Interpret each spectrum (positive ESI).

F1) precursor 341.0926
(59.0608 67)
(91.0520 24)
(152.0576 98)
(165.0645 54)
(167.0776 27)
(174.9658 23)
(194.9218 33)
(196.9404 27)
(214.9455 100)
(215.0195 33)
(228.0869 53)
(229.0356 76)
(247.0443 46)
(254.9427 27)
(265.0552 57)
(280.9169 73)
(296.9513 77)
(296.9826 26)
Tentative composition C19H18O4P+. Elutes at 18 s.

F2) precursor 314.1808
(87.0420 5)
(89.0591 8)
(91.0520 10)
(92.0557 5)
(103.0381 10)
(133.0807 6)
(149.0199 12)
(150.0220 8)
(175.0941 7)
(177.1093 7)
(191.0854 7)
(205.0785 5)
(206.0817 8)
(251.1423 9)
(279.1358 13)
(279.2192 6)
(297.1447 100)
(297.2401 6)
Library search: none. No formula scored well. Low-mass fragments fit 103.0381 C4H7O3+, 89.0591 C4H9O2+. Elutes at 20 s.

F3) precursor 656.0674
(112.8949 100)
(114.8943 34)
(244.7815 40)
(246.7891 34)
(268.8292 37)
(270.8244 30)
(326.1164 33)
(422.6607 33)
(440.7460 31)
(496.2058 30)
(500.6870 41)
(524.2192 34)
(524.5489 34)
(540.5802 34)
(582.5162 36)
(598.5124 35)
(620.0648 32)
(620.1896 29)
Reads as inorganic or metal-containing ion. Estimated probability 0.65. Elutes at 22 s.

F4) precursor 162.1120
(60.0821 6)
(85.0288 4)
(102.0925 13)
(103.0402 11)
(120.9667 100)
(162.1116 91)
Tentative composition C7H16NO3+. The call may need more than this one scan. Elutes at 23 s.

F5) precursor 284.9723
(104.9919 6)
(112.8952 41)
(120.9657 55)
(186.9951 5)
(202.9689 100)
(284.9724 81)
Reads as inorganic or metal-containing ion. Estimated probability 0.80. Elutes at 23 s.

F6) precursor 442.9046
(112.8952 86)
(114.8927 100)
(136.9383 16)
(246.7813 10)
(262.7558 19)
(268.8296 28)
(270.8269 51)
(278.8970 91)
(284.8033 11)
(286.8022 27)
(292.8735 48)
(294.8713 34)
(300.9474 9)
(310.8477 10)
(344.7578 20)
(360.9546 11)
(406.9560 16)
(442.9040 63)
Reads as inorganic or metal-containing ion. Estimated probability 0.80. Elutes at 23 s.

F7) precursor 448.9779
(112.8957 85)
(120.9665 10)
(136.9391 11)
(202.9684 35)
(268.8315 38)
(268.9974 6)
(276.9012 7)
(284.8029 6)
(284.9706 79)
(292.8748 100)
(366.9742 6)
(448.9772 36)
Reads as inorganic or metal-containing ion. Estimated probability 0.80. Elutes at 23 s.

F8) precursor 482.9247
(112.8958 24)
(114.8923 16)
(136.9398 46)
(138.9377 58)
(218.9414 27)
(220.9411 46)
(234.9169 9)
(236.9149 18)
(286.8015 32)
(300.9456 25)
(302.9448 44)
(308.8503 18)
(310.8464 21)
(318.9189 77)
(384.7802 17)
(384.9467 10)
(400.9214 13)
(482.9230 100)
Reads as inorganic or metal-containing ion. Estimated probability 0.80. Elutes at 24 s.

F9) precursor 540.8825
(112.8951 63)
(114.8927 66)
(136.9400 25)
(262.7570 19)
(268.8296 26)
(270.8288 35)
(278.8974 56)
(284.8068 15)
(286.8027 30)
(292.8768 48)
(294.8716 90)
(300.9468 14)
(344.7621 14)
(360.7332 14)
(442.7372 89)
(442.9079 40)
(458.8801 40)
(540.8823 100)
Reads as inorganic or metal-containing ion. Estimated probability 0.80. Elutes at 24 s.

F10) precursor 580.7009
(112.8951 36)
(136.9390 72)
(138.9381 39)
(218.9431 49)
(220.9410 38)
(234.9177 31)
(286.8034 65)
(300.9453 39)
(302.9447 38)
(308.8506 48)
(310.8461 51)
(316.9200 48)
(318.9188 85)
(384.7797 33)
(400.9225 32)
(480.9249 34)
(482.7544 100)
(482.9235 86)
Reads as inorganic or metal-containing ion. Estimated probability 0.65. Elutes at 24 s.

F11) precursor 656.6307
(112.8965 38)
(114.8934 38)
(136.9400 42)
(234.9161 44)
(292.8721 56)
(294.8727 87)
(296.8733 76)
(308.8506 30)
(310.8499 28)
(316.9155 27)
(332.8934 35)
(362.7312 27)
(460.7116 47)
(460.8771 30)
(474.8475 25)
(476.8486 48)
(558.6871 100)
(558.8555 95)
Reads as inorganic or metal-containing ion. Estimated probability 0.65. Elutes at 24 s.

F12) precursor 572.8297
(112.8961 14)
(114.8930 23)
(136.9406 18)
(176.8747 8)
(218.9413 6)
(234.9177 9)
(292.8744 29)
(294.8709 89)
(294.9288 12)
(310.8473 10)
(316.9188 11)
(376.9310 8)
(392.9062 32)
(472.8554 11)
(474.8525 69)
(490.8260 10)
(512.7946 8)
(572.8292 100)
Reads as inorganic or metal-containing ion. Estimated probability 0.80. Elutes at 27 s.

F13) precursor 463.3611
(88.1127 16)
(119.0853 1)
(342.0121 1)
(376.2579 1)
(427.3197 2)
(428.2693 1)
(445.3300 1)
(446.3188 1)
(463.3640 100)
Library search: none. No formula scored well. Low-mass fragments fit 119.0853 C9H11+, 88.1127 C5H14N+. Elutes at 36 s.

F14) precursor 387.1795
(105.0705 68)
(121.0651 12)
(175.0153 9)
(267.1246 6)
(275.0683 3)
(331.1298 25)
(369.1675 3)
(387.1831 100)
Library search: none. No formula scored well. Low-mass fragments fit 121.0651 C8H9O+, 105.0705 C8H9+. Elutes at 38 s.

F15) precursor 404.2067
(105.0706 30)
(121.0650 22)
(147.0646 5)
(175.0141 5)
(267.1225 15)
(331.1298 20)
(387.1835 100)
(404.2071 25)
Tentative composition C22H30NO6+. Elutes at 38 s.

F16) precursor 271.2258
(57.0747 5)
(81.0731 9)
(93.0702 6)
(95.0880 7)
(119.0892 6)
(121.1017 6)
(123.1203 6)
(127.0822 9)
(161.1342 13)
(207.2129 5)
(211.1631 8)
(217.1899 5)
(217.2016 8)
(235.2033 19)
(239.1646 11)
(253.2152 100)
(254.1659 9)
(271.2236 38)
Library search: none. Tentative formulas, best first: C16H31O3+ 0.82. Assuming C16H31O3+: fragment formulas: 253.2152 C16H29O2+, 121.1017 C9H13+, 93.0702 C7H9+. Precursor loses H2O to 253.2152. Elutes at 43 s.

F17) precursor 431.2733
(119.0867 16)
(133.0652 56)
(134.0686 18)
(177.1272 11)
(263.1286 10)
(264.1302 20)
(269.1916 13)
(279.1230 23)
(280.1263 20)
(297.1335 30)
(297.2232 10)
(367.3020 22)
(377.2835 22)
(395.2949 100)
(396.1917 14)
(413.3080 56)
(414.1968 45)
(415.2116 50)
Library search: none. No formula scored well. Elutes at 46 s.

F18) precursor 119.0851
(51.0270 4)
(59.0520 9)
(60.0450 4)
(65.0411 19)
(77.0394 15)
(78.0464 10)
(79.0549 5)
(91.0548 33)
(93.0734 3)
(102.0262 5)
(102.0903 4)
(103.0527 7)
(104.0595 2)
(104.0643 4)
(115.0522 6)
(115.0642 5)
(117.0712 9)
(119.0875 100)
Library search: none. No formula scored well. Precursor loses C2H4 to 91.0548, C3H6 to 77.0394. Low-mass fragments fit 91.0548 C7H7+, 79.0549 C6H7+, 77.0394 C6H5+. Possible markers: 91.0548 (benzyl or tropylium). Elutes at 51 s.

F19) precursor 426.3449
(88.1126 6)
(89.0611 13)
(133.0863 8) (C6H13O3+)
(177.1122 4) (C8H17O4+)
(215.2071 5)
(283.1744 22) (C12H27O7+)
(390.3369 8)
(391.2751 13)
(409.1875 5)
(409.2543 4)
(409.3185 78) (C21H45O7+)
(426.3423 100) (precursor)
Likely formula C21H44O7 ([M+NH4]+, ion C21H48NO7+). Class: Organooxygen compounds. Estimated probability 0.79. Elutes at 57 s.
Chance of each structure for C21H44O7 [M+NH4]+: 0.52 CCCCCCCCCOCCOCCOCCOCCOCCOCCO; 0.48 none of these

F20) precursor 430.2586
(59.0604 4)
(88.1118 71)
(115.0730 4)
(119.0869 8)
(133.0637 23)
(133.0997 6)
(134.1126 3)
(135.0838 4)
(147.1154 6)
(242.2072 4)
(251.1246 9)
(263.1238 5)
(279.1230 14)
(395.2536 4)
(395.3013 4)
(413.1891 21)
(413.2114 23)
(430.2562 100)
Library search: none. No formula scored well. Low-mass fragments fit 88.1118 C5H14N+, 59.0604 C2H7N2+. Elutes at 59 s.

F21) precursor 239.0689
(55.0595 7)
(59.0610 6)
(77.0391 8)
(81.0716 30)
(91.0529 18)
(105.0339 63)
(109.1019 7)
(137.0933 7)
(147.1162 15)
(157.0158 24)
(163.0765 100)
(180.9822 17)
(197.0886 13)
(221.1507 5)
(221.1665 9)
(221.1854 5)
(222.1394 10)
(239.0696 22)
Tentative composition C15H11O3+. The call may need more than this one scan. Elutes at 61 s.

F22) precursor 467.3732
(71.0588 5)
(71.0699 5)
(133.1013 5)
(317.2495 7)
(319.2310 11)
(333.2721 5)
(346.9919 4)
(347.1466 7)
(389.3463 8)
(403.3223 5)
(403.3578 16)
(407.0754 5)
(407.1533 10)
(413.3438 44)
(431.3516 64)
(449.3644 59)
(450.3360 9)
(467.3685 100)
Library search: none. Tentative formulas, best first: C28H51O5+ 0.94. Top candidate: [M+H]+ of C28H50O5. Assuming C28H51O5+: peaks explained: 449.3644 C28H49O4+, 431.3516 C28H47O3+, 413.3438 C28H45O2+, 403.3578 C27H47O2+, 403.3223 C26H43O3+, 133.1013 C10H13+. Precursor loses H2O to 449.3644, 2 H2O to 431.3516, 3 H2O to 413.3438, CH2O2 + H2O to 403.3578. Elutes at 65 s.

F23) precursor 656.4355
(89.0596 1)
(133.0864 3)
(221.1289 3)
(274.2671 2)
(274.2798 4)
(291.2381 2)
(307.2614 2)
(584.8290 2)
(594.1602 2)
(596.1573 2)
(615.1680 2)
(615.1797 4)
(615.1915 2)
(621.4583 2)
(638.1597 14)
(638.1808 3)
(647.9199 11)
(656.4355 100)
Tentative composition C33H63NNaO10+. This ion alone may not settle the call. Elutes at 68 s.

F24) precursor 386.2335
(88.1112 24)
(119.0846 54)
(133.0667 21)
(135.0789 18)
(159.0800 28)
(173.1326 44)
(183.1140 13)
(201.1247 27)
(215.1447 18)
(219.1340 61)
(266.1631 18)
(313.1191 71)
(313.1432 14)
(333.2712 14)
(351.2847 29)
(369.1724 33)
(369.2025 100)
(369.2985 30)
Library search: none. No formula scored well. Low-mass fragments fit 173.1326 C13H17+, 88.1112 C5H14N+. Elutes at 69 s.

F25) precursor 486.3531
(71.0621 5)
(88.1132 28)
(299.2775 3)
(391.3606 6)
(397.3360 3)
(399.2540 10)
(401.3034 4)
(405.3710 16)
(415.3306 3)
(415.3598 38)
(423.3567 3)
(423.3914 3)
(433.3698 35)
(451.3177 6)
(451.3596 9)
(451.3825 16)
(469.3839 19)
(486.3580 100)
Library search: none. No formula scored well. Precursor loses H2O + NH3 to 451.3177. Elutes at 70 s.

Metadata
Species: Homo sapiens
Study design: Plasma from bariatric weight loss clinic patients with different glycemic status (normoglycemic, pre-diabetic, diabetic) and with or without neuropathy was profiled by untargeted metabolomics. The design allows comparing glycemic groups and neuropathy status.
Neuropathy: absent
Material: plasma
Method: reversed-phase LC-MS positive mode QTOF
Clinical group: normoglycemic
Title: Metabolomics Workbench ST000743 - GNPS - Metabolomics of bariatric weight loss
Tags: Metabolomics Workbench, ST000743, MS analysis
MassIVE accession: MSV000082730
